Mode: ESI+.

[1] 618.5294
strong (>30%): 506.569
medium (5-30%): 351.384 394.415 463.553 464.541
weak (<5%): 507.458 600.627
Reads as inorganic or metal-containing ion. RT 27.1 min.

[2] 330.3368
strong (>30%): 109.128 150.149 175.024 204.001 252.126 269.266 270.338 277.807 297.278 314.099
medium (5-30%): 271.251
Ion formula probably C20H44NO2+. Much of the strong signal is not assigned to this ion. RT 27.2 min.

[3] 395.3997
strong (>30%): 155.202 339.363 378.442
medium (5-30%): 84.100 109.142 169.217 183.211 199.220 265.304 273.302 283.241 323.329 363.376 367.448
Ion formula probably C25H51N2O+. This scan alone may not settle the call. RT 27.2 min.

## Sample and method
Organism or sample type: Homo sapiens
Acquired on: LTQ Orbitrap Velos
Study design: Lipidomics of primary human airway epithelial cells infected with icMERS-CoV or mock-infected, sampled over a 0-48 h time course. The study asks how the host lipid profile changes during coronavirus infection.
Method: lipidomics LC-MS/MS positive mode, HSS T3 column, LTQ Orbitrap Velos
Time: 0 h
Treatment: icMERS-CoV infection
Material: primary human airway epithelial cells
Project: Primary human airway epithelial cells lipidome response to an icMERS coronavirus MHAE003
